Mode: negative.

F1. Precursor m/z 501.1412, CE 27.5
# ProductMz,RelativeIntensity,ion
191.056,100,C7H11O6-
327.088,53,C18H15O6-
163.040,18,C9H7O3-
265.089,16,
93.035,11,C6H5O-
119.050,10,C8H7O-
143.050,8,C10H7O-
173.046,8,C7H9O5-
85.030,6,C4H5O2-
237.092,4,
ID: Likely formula C25H26O11 ([M-H]-, ion C25H25O11-).
Candidates for C25H26O11 [M-H]-, with the chance of each: O=C(O)C1C(c2ccc(O)cc2)C(C(=O)OC2CC(O)(C(=O)O)CC(O)C2O)C1c1ccc(O)cc1 (in silico) 15%; other 85%

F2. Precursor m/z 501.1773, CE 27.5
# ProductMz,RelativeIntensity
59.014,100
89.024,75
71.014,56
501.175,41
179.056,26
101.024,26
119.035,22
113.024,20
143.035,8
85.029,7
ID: Tentative formulas, best first: C26H29O10-, score 0.86. The first would be C26H30O10 as [M-H]-. Assuming C26H29O10-: main product ions: 179.056 C6H11O6-, 143.035 C6H7O4-, 119.035 C4H7O4-, 113.024 C5H5O3-, 101.024 C4H5O3-, 89.024 C3H5O3-, 85.029 C4H5O2-, 71.014 C3H3O2-, 59.014 C2H3O2-.

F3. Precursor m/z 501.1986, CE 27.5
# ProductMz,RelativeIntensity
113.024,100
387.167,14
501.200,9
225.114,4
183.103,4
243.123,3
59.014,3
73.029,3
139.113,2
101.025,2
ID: Tentative formulas, best first: C23H33O12-, score 0.76; C24H29N4O8-, score 0.23. Assuming C23H33O12-: assigned ions: 387.167 C18H27O9-, 225.114 C12H17O4-, 183.103 C10H15O3-, 113.024 C5H5O3-.

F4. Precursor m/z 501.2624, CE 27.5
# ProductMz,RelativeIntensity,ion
277.217,100,C18H29O2-
501.263,90,C25H42O8P- precursor
152.996,25,C3H6O5P-
78.959,14,O3P-
223.038,5,C7H12O6P-
149.001,2,
171.008,1,
201.916,1,
59.014,1,
464.262,1,
ID: Tentatively the lipid PA 22:3 (C25H43O8P, [M-H]-).

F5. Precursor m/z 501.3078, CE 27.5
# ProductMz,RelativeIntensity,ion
255.233,100,C16H31O2-
501.307,29,C26H45O9- precursor
147.030,7,C5H7O5-
75.009,4,
99.009,3,
59.014,2,
279.231,1,
85.029,1,
ID: Best ion formula, uncertain: C26H45O9-.

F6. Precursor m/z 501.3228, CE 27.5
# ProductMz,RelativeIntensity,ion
453.301,100,C29H41O4-
501.322,84,C30H45O6- precursor
471.313,4,
457.259,2,
212.093,1,
ID: Likely formula C30H46O6 ([M-H]-, ion C30H45O6-).

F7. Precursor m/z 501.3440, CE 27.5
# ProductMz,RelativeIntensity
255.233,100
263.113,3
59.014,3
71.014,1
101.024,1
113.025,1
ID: Tentative formulas, best first: C27H49O8-, score 0.88.

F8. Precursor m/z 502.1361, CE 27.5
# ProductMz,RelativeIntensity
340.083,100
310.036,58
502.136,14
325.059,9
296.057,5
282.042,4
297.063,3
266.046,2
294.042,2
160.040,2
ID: Tentative formulas, best first: C24H24NO11-, score 0.81; C25H28NO6S2-, score 0.15. The first would be C24H25NO11 as [M-H]-. Assuming C24H24NO11-: assigned ions: 340.083 C18H14NO6-, 296.057 C16H10NO5-, 282.042 C15H8NO5-. Losses from the precursor: C6H10O5 to 340.083.

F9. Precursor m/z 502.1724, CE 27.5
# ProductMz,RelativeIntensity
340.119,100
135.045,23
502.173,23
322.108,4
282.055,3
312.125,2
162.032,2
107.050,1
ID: Tentative formulas, best first: C25H28NO10-, score 0.89. The first would be C25H29NO10 as [M-H]-. Assuming C25H28NO10-: peaks explained: 340.119 C19H18NO5-, 135.045 C8H7O2-. Losses from the precursor: C6H10O5 to 340.119.

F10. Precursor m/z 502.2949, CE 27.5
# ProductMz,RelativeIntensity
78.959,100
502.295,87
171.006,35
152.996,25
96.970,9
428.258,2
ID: Tentative formulas, best first: C25H45NO7P-, score 0.53. The first would be C25H46NO7P as [M-H]-. Assuming C25H45NO7P-: fragments: 171.006 C3H8O6P-, 152.996 C3H6O5P-, 96.970 H2O4P-, 78.959 O3P-.

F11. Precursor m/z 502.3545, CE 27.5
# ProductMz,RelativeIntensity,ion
502.355,100,C30H48NO5- precursor
162.056,87,C9H8NO2-
136.077,60,C8H10NO-
134.061,16,C8H8NO-
147.033,5,
ID: Best ion formula, uncertain: C30H48NO5-.

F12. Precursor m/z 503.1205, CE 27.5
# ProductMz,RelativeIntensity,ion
191.056,100,C7H11O6-
137.025,42,C7H5O3-
136.017,37,C7H4O3-•
285.077,35,C16H13O5-
329.067,16,C17H13O7-
89.024,8,C3H5O3-
59.014,7,C2H3O2-
149.046,6,C5H9O5-
85.030,5,C4H5O2-
71.014,5,C3H3O2-
ID: Best ion formula, uncertain: C24H23O12-.

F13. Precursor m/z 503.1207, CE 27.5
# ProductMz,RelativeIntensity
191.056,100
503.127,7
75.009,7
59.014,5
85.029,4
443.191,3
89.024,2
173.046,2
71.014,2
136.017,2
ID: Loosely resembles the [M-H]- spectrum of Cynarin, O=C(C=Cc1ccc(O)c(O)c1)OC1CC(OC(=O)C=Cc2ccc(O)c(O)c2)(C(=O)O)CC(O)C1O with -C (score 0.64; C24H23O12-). Tentative formulas, best first: C24H23O12-, score 0.73; C25H27O7S2-, score 0.15. The first would be C24H24O12 as [M-H]-. Assuming C24H23O12-: fragments: 191.056 C7H11O6-, 75.009 C2H3O3-, 59.014 C2H3O2-.

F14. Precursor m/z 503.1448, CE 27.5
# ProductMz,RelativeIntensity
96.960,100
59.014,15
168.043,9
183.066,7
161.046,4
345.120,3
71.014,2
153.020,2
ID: Tentative formulas, best first: C19H27N4O10S-, score 0.33. Fragments with one fitting formula: 59.014 C2H3O2-.

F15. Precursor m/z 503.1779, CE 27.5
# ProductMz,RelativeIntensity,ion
503.178,100,C22H31O13- precursor
205.051,83,C11H9O4-
190.027,49,C10H6O4-•
223.061,24,C11H11O5-
164.048,19,C9H8O3-•
59.014,9,C2H3O2-
71.014,8,C3H3O2-
87.009,7,C3H3O3-
89.024,6,C3H5O3-
265.072,4,C13H13O6-
ID: [M-H]- of C22H32O13; a weak lead is COc1cc(C=CC(=O)OCC2OC(OCC(O)C(C)(O)CO)C(O)C(O)C2O)cc(OC)c1O or something close to it. Class: Fatty Acyls.
Candidates for C22H32O13 [M-H]-, with the chance of each: COc1cc(C=CC(=O)OCC2OC(OCC(O)C(C)(O)CO)C(O)C(O)C2O)cc(OC)c1O 8%; COc1cc(C=CC(=O)OCC2OC(OCC(C)(O)C(O)CO)C(O)C(O)C2O)cc(OC)c1O 6%; other 86%

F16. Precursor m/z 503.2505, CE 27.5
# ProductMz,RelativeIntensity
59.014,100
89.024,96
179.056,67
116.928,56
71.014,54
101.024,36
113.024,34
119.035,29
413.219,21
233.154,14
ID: Tentative formulas, best first: C24H39O11-, score 0.89; C25H35N4O7-, score 0.08. Assuming C24H39O11-: fragments: 413.219 C21H33O8-, 233.154 C15H21O2-, 179.056 C6H11O6-, 119.035 C4H7O4-, 113.024 C5H5O3-, 101.024 C4H5O3-, 89.024 C3H5O3-, 71.014 C3H3O2-, 59.014 C2H3O2-.

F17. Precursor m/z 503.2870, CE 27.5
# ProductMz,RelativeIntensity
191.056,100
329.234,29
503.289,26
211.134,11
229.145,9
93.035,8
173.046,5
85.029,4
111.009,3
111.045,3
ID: Tentative formulas, best first: C26H39N4O6-, score 0.11. Fragments with one fitting formula: 93.035 C6H5O-.

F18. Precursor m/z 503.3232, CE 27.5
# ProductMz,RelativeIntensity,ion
281.249,100,C18H33O2-
295.265,97,C19H35O2-
251.202,23,C16H27O2-
323.259,23,C20H35O3-
59.014,21,C2H3O2-
71.014,7,C3H3O2-
265.254,7,C18H33O-
101.024,6,C4H5O3-
113.024,5,C5H5O3-
305.248,4,
ID: Best ion formula, uncertain: C26H47O9-.

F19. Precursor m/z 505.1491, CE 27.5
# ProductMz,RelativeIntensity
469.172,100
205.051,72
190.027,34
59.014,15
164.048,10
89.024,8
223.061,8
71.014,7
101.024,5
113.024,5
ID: Losses from the precursor: HCl to 469.172. Fragments with one fitting formula: 113.024 C5H5O3-, 101.024 C4H5O3-, 89.024 C3H5O3-, 71.014 C3H3O2-, 59.014 C2H3O2-.

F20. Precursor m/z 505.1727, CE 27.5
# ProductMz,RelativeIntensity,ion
147.045,100,C9H7O2-
161.061,82,C10H9O2-
162.032,39,C9H6O3-•
145.029,28,C9H5O2-
189.056,27,C11H9O3-
59.014,26,C2H3O2-
445.206,23,
71.014,21,C3H3O2-
89.024,21,C3H5O3-
161.025,19,C9H5O3-
ID: Likely formula C25H30O11 ([M-H]-, ion C25H29O11-).
Candidates for C25H30O11 [M-H]-, with the chance of each: Kodemariosides A, CC(C)=CC1OC(=O)C(=CCOC2OC(COC(=O)C=Cc3ccc(O)cc3)C(O)C(O)C2O)C1O 9%; 8-O-Cinnamoylmussaenosidic Acid, CC1(OC(=O)C=Cc2ccccc2)CCC2C(C(=O)O)=COC(OC3OC(CO)C(O)C(O)C3O)C21 7%; other 84%

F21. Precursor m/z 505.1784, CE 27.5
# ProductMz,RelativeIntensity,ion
191.056,100,C7H11O6-
85.029,3,
ID: Best ion formula, uncertain: C18H33O16-.

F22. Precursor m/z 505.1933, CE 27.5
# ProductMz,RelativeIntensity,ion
209.082,100,C11H13O4-
59.014,71,C2H3O2-
194.059,47,C10H10O4-•
176.048,11,C10H8O3-•
445.170,8,C20H29O11-
161.024,7,C9H5O3-
191.071,7,C11H11O3-
179.035,5,C9H7O4-
143.035,4,C6H7O4-
99.045,2,
ID: [M+CH3COO]- of C20H30O11; a weak lead is COc1cc(C=CCO)cc(OC)c1OC(CO)COC1OC(CO)C(O)C(O)C1O or something close to it.
Candidates for C20H30O11 [M+CH3COO]-, with the chance of each: COc1cc(C=CCO)cc(OC)c1OC(CO)COC1OC(CO)C(O)C(O)C1O 60%; other 40%

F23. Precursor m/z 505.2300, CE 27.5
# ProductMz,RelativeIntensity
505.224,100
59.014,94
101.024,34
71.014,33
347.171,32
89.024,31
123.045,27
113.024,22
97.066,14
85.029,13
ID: Tentative formulas, best first: C23H37O12-, score 0.81; C24H33N4O8-, score 0.11. The first would be C21H34O10 as [M+CH3COO]-. Assuming C23H37O12-: peaks explained: 347.171 C16H27O8-, 123.045 C7H7O2-, 113.024 C5H5O3-, 101.024 C4H5O3-, 97.066 C6H9O-, 89.024 C3H5O3-, 85.029 C4H5O2-, 71.014 C3H3O2-, 59.014 C2H3O2-.

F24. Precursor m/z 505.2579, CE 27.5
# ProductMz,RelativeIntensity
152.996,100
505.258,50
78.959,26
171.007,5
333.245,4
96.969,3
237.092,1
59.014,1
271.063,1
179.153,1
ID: Tentative formulas, best first: C24H42O9P-, score 0.87. The first would be C24H43O9P as [M-H]-. Assuming C24H42O9P-: peaks explained: 333.245 C21H33O3-, 171.007 C3H8O6P-, 152.996 C3H6O5P-, 78.959 O3P-.

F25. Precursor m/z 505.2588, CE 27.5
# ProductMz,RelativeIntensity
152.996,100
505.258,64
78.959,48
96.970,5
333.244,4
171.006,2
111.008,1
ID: Tentative formulas, best first: C24H42O9P-, score 0.24.

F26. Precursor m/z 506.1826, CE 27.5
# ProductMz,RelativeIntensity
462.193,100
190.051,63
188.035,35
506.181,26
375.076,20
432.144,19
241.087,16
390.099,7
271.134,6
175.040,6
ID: Tentative formulas, best first: C28H28NO8-, score 0.86. The first would be C28H29NO8 as [M-H]-. Assuming C28H28NO8-: fragment formulas: 462.193 C27H28NO6-, 432.144 C25H22NO6-, 390.099 C22H16NO6-, 271.134 C17H19O3-, 241.087 C15H13O3-, 190.051 C10H8NO3-, 188.035 C10H6NO3-, 175.040 C10H7O3-. Losses from the precursor: CO2 to 462.193.

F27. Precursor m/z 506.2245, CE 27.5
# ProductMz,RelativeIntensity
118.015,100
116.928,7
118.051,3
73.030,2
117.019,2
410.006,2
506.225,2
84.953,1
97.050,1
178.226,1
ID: Tentative formulas, best first: C22H36NO12-, score 0.84.

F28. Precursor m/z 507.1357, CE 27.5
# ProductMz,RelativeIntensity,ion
191.056,100,C7H11O6-
315.073,55,C13H15O9-
152.011,28,C7H4O4-•
153.019,19,C7H5O4-
108.022,14,C6H4O2-•
109.030,6,C6H5O2-
131.046,3,
96.970,3,
85.029,3,
315.111,1,
ID: Best ion formula, uncertain: C20H27O15-.

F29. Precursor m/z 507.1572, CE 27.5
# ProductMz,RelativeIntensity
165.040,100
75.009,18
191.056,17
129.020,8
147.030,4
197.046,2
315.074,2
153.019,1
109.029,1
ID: Tentative formulas, best first: C18H27N4O13-, score 0.27; C22H29N4O6P2-, score 0.14; C30H23N2O6-, score 0.11. Fragments with one fitting formula: 129.020 C5H5O4-, 75.009 C2H3O3-.

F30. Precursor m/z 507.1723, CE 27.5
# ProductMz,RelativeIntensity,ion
191.056,100,C7H11O6-
85.030,3,
ID: Best ion formula, uncertain: C21H31O14-.

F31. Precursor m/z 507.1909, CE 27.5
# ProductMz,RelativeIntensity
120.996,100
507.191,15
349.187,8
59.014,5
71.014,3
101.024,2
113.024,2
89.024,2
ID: Tentative formulas, best first: C22H35O11S-, score 0.27.

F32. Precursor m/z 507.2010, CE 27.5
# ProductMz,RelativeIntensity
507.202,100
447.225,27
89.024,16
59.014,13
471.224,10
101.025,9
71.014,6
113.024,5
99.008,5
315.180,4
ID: Losses from the precursor: HCl to 471.224. Fragments with one fitting formula: 113.024 C5H5O3-, 101.025 C4H5O3-, 99.008 C4H3O3-, 89.024 C3H5O3-, 71.014 C3H3O2-, 59.014 C2H3O2-. Possible markers: 113.024 (hexuronic acid or hexose fragment), 89.024 (lactate).

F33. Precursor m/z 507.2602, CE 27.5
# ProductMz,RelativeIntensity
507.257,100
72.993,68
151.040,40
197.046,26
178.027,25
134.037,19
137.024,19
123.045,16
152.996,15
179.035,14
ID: Tentative formulas, best first: C27H39O9-, score 0.87. The first would be C27H40O9 as [M-H]-. Assuming C27H39O9-: peaks explained: 197.046 C9H9O5-, 179.035 C9H7O4-, 151.040 C8H7O3-, 137.024 C7H5O3-, 123.045 C7H7O2-, 72.993 C2HO3-.

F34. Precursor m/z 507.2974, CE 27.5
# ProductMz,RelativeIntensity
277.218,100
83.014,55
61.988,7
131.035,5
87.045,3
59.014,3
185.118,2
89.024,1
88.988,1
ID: Tentative formulas, best first: C28H43O8-, score 0.62; C29H39N4O4-, score 0.29. The first would be C28H44O8 as [M-H]-. Assuming C28H43O8-: assigned ions: 277.218 C18H29O2-, 131.035 C5H7O4-, 83.014 C4H3O2-.

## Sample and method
Study organism: Coptis chinensis
MS platform: Q Exactive
Data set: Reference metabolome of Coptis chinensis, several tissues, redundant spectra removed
